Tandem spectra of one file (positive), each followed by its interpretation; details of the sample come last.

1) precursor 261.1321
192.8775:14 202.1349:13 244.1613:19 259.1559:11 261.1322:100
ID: Best ion formula, uncertain: C10H22NaO6+. This ion alone may not settle the call. RT = 9.5 min

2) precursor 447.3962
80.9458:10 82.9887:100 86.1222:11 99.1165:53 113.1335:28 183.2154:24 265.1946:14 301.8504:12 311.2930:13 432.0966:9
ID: Best ion formula, uncertain: C26H56O3P+. Estimated probability 0.53. RT = 9.5 min.
Annotated peaks: 265.1946 C13H30O3P+ | 113.1335 C8H17+ | 99.1165 C7H15+ | 82.9887 H4O3P+
Possible structures for C26H55O3P [M+H]+ (probability): ditridecyl hydrogen phosphite, CCCCCCCCCCCCCOP(O)OCCCCCCCCCCCCC: 0.46 | not listed: 0.54

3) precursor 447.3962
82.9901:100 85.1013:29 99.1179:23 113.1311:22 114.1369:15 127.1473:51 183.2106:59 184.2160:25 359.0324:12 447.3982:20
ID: By mass alone: 127.1473 C9H19+, 113.1311 C8H17+, 99.1179 C7H15+, 85.1013 C6H13+. RT = 9.6 min

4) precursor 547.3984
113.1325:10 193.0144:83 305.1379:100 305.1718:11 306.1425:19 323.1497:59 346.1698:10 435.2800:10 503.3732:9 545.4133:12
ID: C33H55O6+; most likely C33H54O6 as [M+H]+. No structure assigned. A better scan would help confirm this. Estimated probability 0.90. RT = 9.7 min.
Annotated peaks: 503.3732 C31H51O5+ loss of C2H4O | 323.1497 C17H23O6+ | 305.1718 C18H25O4+ | 305.1379 C17H21O5+ | 193.0144 C9H5O5+ | 113.1325 C8H17+
Possible structures for C33H54O6 [M+H]+ (probability): trioctyl benzene-1,2,4-tricarboxylate, CCCCCCCCOC(=O)c1ccc(C(=O)OCCCCCCCC)c(C(=O)OCCCCCCCC)c1: 0.31 | Tris(2-ethylhexyl)trimellitate, CCCCC(CC)COC(=O)c1ccc(C(=O)OCC(CC)CCCC)c(C(=O)OCC(CC)CCCC)c1: 0.27 | not listed: 0.42

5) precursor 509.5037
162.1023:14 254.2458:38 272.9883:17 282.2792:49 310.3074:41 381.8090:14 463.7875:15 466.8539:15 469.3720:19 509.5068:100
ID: The ion is C32H65N2O2+. A better scan would help confirm this. RT = 9.8 min

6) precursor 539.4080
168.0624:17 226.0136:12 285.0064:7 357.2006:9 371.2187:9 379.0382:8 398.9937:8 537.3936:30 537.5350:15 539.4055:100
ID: Best ion formula, uncertain: C33H56NaO4+. This ion alone may not settle the call. RT = 9.8 min

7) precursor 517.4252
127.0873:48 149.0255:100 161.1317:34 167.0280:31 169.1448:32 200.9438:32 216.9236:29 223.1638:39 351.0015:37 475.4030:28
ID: Best ion formula, uncertain: C33H57O4+. A better scan would help confirm this. Some main peaks are unassigned, so the spectrum may be mixed. RT = 9.8 min

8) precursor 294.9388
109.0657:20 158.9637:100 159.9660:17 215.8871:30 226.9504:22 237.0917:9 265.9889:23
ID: Likely salt cluster ion: C4H4O8Na5+. A better scan would help confirm this. Estimated probability 0.94. RT = 9.9 min

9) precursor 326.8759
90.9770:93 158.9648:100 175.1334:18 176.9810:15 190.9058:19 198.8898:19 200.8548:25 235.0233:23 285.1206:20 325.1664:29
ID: Likely inorganic or metal-containing ion. A better scan would help confirm this. Estimated probability 0.75. RT = 9.9 min

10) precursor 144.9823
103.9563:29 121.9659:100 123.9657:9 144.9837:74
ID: Likely inorganic or metal-containing ion. Estimated probability 0.80. RT = 9.9 min

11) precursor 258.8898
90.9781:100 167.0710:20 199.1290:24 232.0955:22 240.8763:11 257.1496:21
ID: Likely salt cluster ion: CH5O4Cl2Na3K+. A better scan would help confirm this. Estimated probability 0.94. RT = 9.9 min

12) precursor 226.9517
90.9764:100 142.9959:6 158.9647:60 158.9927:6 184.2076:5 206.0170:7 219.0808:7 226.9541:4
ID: Likely salt cluster ion: C3H3O6Na4+. A better scan would help confirm this. Estimated probability 0.95. RT = 9.9 min

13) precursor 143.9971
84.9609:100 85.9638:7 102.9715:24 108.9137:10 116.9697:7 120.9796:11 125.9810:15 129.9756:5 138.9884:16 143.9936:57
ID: Likely calcium adduct ion: CaC4H5N2Na+. Estimated probability 0.80. RT = 10.0 min

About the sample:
Acquired on: maXis
Run type: blank
Method: C18 reverse phase, ESI positive, maXis
Project: Shiseido skin samples
Tags: skin, beauty products
Accession: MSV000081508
